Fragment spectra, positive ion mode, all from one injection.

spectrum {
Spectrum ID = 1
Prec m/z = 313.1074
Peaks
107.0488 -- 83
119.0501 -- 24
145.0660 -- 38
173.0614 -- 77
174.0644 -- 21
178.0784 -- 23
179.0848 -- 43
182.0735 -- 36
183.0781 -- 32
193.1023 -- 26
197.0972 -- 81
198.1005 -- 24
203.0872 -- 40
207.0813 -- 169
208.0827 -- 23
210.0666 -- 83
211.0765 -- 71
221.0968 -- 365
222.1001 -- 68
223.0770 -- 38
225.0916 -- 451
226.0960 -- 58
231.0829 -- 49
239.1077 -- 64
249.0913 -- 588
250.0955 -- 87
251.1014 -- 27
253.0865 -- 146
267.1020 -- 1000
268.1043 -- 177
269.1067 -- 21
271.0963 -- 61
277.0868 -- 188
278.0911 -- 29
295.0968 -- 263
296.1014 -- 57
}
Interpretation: Ion C18H17O5+, likely [M+H]+ of C18H16O5; structure open. Confidence 0.90. RT 220 s.
Peaks:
- 295.0968 C18H15O4+
- 277.0868 C18H13O3+
- 271.0963 C16H15O4+
- 267.1020 C17H15O3+
- 253.0865 C16H13O3+
- 249.0913 C17H13O2+
- 239.1077 C16H15O2+
- 231.0829 C17H11O+
- 225.0916 C15H13O2+
- 221.0968 C16H13O+
- 211.0765 C14H11O2+
- 207.0813 C15H11O+
- 203.0872 C16H11+
- 197.0972 C14H13O+
- 173.0614 C11H9O2+
- 107.0488 C7H7O+

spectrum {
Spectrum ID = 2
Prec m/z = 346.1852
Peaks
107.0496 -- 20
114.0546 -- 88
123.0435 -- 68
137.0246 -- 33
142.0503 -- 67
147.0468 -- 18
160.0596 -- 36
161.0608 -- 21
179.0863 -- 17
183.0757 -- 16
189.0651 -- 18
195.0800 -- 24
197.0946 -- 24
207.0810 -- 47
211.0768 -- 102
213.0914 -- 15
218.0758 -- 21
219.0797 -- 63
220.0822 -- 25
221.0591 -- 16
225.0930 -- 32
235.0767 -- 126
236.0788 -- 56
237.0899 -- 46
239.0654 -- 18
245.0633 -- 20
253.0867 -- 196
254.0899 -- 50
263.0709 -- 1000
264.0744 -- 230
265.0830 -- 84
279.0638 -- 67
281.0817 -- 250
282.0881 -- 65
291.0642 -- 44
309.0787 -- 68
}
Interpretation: Likely metal adduct ion. Confidence 0.53. RT 175 s.

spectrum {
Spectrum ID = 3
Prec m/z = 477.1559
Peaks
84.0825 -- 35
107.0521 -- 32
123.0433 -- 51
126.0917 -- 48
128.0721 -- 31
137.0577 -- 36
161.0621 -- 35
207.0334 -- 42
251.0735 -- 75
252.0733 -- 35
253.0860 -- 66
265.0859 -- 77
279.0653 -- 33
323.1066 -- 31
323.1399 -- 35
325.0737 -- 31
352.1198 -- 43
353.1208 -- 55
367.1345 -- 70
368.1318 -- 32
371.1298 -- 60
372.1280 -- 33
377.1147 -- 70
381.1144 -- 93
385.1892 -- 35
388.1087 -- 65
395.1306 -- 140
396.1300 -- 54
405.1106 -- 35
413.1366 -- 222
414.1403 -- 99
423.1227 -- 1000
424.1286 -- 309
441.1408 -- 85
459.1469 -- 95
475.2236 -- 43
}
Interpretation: Ion C27H25O8+, likely [M+H]+ of C27H24O8; structure open. Confidence 0.86. RT 232 s.
Peaks:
- 459.1469 C27H23O7+
- 423.1227 C27H19O5+
- 395.1306 C26H19O4+
- 381.1144 C25H17O4+
- 371.1298 C24H19O4+
- 367.1345 C25H19O3+
- 353.1208 C24H17O3+
- 265.0859 C17H13O3+
- 253.0860 C16H13O3+
- 251.0735 C16H11O3+

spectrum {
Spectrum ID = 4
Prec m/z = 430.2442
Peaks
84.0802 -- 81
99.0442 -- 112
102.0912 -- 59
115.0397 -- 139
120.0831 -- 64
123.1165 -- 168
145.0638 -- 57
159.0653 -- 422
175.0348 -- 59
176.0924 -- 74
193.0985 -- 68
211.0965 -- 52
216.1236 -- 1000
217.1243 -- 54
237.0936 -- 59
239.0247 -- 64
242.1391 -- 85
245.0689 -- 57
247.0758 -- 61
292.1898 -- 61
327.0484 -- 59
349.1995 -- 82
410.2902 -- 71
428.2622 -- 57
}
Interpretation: Likely COC(=O)CCC(=O)OCCN1C(C)(C)CC(OC(=O)CCC(=O)OC)CC1(C)C (C21H35NO8, [M+H]+). Confidence 0.75. RT 209 s.
Peaks:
- 242.1391 C12H20NO4+
- 216.1236 C10H18NO4+
- 211.0965 C11H15O4+
- 176.0924 C7H14NO4+
- 159.0653 C7H11O4+ (piece *CCOC(=O)CCC(=O)OC)
- 123.1165 C9H15+
- 115.0397 C5H7O3+ (piece *C(=O)CCC(=O)OC)
- 102.0912 C5H12NO+
- 99.0442 C5H7O2+
- 84.0802 C5H10N+ tetrahydropyridinium (piperidine type)
Ranked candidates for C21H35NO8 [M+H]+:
- COC(=O)CCC(=O)OCCN1C(C)(C)CC(OC(=O)CCC(=O)OC)CC1(C)C (75%)
- none of these (25%)

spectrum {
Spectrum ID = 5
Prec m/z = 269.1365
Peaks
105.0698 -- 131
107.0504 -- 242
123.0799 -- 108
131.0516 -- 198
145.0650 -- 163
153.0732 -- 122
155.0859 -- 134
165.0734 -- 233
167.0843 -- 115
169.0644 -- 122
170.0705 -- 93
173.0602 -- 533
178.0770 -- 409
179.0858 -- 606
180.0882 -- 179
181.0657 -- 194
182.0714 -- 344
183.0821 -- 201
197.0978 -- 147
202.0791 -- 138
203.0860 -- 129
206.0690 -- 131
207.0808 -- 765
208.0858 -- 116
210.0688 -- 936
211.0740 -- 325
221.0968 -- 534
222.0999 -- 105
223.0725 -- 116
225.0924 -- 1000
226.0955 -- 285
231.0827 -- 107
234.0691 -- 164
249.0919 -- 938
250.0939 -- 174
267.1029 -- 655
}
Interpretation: Reads as calcium adduct ion (CaC12H25N2S+). Confidence 0.64. RT 221 s.

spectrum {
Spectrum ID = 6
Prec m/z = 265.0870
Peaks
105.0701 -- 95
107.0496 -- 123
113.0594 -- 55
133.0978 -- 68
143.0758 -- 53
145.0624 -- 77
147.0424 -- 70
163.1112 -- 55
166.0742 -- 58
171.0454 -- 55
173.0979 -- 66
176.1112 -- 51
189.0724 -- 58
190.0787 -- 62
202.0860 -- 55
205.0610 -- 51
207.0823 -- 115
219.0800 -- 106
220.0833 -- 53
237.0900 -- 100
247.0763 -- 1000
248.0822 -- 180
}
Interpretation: Ion formula probably C17H13O3+. Confidence 0.75. RT 210 s.
Peaks:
- 247.0763 C17H11O2+
- 219.0800 C16H11O+
- 207.0823 C15H11O+
- 171.0454 C11H7O2+
- 107.0496 C7H7O+

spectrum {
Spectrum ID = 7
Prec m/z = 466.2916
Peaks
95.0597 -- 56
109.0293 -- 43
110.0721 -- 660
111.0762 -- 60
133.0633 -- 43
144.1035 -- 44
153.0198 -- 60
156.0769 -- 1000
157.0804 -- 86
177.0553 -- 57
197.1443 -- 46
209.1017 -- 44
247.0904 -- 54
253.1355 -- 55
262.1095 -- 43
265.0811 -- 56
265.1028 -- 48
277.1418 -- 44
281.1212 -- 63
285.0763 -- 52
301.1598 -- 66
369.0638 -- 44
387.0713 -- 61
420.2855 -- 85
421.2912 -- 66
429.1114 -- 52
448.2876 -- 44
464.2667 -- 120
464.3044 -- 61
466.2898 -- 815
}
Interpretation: Ion formula probably C24H40N3O6+. Confidence 0.62. RT 227 s.
Peaks:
- 466.2898 precursor
- 420.2855 C23H38N3O4+
- 277.1418 C11H21N2O6+
- 265.0811 C12H13N2O5+
- 262.1095 C14H16NO4+
- 253.1355 C16H17N2O+
- 177.0553 C10H9O3+
- 156.0769 C6H10N3O2+
- 153.0198 C7H5O4+
- 144.1035 C7H14NO2+
- 110.0721 C5H8N3+
- 109.0293 C6H5O2+
- 95.0597 C5H7N2+

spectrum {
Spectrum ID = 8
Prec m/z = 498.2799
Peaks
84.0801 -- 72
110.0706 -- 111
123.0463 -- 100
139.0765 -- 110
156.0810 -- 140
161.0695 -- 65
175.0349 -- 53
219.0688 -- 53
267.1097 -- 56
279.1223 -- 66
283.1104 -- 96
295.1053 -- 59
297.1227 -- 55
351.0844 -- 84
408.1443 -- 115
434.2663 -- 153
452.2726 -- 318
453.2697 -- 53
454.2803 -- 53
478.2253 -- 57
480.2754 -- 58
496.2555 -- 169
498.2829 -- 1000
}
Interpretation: Mass differences fit CH2O2 + H2O to 434.2663. Fragments with one fitting formula: 84.0801 C5H10N+. Often a marker: 84.0801 (lysine or pipecolate immonium); isomers are possible. No confident formula. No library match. RT 199 s.

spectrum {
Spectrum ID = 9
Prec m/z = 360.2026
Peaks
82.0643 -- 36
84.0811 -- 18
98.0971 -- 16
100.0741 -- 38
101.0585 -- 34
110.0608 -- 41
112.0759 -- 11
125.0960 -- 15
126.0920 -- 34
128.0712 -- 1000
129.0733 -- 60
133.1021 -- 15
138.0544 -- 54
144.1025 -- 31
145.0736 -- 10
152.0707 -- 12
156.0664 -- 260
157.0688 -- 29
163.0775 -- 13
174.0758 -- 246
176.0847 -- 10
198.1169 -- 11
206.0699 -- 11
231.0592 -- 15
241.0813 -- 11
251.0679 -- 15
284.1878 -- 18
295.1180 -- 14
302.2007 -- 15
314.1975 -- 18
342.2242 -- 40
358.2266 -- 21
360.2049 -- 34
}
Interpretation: Ion C17H30NO7+, likely [M+H]+ of C17H29NO7; structure open. Likely class: Carboxylic acids and derivatives. Confidence 0.88. RT 184 s.
Peaks:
- 360.2049 precursor
- 174.0758 C7H12NO4+
- 156.0664 C7H10NO3+
- 138.0544 C7H8NO2+
- 128.0712 C6H10NO2+
- 110.0608 C6H8NO+

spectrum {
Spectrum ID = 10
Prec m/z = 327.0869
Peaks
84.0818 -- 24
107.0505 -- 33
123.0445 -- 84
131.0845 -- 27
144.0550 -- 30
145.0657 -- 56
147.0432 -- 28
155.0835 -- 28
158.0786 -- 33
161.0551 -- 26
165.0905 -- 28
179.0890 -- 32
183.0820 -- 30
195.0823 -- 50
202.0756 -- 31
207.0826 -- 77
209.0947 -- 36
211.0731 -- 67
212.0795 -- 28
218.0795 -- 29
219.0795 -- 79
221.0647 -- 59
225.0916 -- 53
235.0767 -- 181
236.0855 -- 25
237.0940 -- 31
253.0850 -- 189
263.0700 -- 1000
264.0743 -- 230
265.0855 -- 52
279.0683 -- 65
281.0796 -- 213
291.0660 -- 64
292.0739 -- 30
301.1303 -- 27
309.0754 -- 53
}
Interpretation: Ion C18H15O6+, likely [M+H]+ of C18H14O6; structure open. Confidence 0.85. RT 176 s.
Peaks:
- 309.0754 C18H13O5+
- 291.0660 C18H11O4+
- 279.0683 C17H11O4+
- 265.0855 C17H13O3+
- 263.0700 C17H11O3+
- 235.0767 C16H11O2+
- 225.0916 C15H13O2+
- 207.0826 C15H11O+
- 195.0823 C14H11O+
- 145.0657 C10H9O+

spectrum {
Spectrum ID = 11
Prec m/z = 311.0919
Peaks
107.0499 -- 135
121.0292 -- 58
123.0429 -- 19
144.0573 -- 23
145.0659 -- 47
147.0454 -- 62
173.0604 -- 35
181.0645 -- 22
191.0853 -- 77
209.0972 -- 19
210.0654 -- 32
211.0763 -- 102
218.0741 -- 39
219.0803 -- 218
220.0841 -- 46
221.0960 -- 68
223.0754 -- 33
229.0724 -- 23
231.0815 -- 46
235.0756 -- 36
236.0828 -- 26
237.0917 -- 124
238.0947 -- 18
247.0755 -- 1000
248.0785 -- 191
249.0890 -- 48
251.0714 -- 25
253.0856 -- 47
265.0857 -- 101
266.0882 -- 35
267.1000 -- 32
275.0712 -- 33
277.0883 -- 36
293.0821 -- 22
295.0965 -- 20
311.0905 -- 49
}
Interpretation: Ion C18H15O5+, likely [M+H]+ of C18H14O5; structure open. Confidence 0.88. RT 210 s.
Peaks:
- 311.0905 precursor
- 265.0857 C17H13O3+
- 253.0856 C16H13O3+
- 247.0755 C17H11O2+
- 237.0917 C16H13O2+
- 231.0815 C17H11O+
- 221.0960 C16H13O+
- 219.0803 C16H11O+
- 211.0763 C14H11O2+
- 191.0853 C15H11+
- 147.0454 C9H7O2+
- 145.0659 C10H9O+
- 121.0292 C7H5O2+
- 107.0499 C7H7O+

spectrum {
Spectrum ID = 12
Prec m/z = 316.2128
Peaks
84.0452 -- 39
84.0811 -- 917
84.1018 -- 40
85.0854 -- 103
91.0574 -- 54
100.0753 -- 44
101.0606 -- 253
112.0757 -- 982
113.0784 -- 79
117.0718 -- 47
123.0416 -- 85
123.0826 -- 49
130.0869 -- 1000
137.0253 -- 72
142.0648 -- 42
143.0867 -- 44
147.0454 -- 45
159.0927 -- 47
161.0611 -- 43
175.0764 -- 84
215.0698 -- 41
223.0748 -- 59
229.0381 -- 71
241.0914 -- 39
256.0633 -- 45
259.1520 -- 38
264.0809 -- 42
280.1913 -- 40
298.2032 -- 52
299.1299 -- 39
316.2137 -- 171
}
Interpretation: Ion formula probably C16H30NO5+. Confidence 0.82. RT 191 s.
Peaks:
- 316.2137 precursor
- 298.2032 C16H28NO4+
- 280.1913 C16H26NO3+
- 161.0611 C10H9O2+
- 147.0454 C9H7O2+
- 143.0867 C11H11+
- 142.0648 C10H8N+
- 130.0869 C6H12NO2+
- 112.0757 C6H10NO+
- 101.0606 C5H9O2+
- 100.0753 C5H10NO+
- 84.0811 C5H10N+

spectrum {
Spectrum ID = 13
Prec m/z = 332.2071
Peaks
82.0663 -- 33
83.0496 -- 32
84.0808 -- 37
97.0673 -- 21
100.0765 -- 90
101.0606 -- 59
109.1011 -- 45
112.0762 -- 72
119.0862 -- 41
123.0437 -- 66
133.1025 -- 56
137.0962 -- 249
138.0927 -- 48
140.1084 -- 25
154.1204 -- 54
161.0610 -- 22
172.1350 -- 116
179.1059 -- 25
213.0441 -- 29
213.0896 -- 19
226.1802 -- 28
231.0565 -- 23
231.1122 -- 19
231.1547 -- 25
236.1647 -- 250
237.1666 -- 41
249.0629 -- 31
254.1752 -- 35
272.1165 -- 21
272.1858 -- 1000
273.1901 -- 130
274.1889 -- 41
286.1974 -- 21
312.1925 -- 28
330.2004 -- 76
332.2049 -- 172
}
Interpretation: Ion C16H30NO6+, likely [M+H]+ of C16H29NO6; structure open. Confidence 0.75. RT 183 s.
Peaks:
- 272.1858 C14H26NO4+
- 236.1647 C14H22NO2+
- 172.1350 C9H18NO2+
- 138.0927 C8H12NO+
- 137.0962 C9H13O+
- 133.1025 C10H13+
- 119.0862 C9H11+
- 112.0762 C6H10NO+
- 109.1011 C8H13+
- 101.0606 C5H9O2+
- 100.0765 C5H10NO+

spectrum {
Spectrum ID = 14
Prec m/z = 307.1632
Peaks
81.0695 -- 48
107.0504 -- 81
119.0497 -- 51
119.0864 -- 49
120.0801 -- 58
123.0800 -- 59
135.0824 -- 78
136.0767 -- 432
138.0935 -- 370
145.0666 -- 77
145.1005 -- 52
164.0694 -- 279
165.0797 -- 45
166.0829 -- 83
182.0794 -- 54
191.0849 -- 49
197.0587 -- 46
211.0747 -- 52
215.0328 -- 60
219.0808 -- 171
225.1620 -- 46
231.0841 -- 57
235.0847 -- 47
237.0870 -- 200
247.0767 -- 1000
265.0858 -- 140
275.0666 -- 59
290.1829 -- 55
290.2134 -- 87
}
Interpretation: Ion formula probably C16H23N2O4+. A better scan would help confirm this. Much of the strong signal is not assigned to this ion. RT 208 s.

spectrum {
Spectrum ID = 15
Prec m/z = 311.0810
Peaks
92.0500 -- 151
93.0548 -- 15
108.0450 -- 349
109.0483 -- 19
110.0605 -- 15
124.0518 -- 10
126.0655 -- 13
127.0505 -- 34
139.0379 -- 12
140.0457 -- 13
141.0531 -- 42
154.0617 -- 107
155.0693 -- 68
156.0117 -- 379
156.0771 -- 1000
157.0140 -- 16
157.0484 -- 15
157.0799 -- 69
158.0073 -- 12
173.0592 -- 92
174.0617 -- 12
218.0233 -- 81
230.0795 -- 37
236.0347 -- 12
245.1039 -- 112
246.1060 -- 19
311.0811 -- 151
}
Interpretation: Likely Sulfadimethoxine, COc1cc(NS(=O)(=O)c2ccc(N)cc2)nc(OC)n1 (C12H14N4O4S, [M+H]+). Confidence 0.79. RT 232 s.
Peaks:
- 311.0811 precursor
- 245.1039 C12H13N4O2+
- 218.0233 C6H8N3O4S+ (piece *S(=O)(=O)Nc1cc(OC)nc(OC)n1)
- 156.0771 C6H10N3O2+ (piece *Nc1cc(OC)nc(OC)n1)
- 156.0117 C6H6NO2S+ (piece *S(=O)(=O)c1ccc(N)cc1)
- 154.0617 C6H8N3O2+ (piece *Nc1cc(OC)nc(OC)n1)
- 108.0450 C6H6NO+
- 92.0500 C6H6N+ (piece *c1ccc(N)cc1)
Ranked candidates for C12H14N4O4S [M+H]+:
- Sulfadimethoxine, COc1cc(NS(=O)(=O)c2ccc(N)cc2)nc(OC)n1 (79%)
- sulphamoprine, COc1cc(OC)nc(NS(=O)(=O)c2ccc(N)cc2)n1 (9%)
- Sulfadoxine, COc1ncnc(NS(=O)(=O)c2ccc(N)cc2)c1OC (5%)
- none of these (7%)

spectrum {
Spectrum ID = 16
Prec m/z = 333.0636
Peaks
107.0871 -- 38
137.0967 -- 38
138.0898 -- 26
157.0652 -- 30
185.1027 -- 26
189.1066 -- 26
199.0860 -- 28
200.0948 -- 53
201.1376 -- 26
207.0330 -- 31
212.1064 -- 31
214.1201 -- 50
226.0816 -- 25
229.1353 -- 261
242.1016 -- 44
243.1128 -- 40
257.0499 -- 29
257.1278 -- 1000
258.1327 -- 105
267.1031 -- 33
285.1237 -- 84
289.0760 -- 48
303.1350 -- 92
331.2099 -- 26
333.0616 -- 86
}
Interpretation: Composition C12H14N4NaO4S+; not identified further. This ion alone may not settle the call. Much of the strong signal is not assigned to this ion. RT 233 s.

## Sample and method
Species: Ceratotherium simum simum
MS platform: maXis
Preparation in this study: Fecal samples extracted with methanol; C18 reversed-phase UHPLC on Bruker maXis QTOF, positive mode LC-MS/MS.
Run details: material: feces; method: C18 UHPLC, Bruker maXis QTOF, positive mode; extract: methanol
Dataset: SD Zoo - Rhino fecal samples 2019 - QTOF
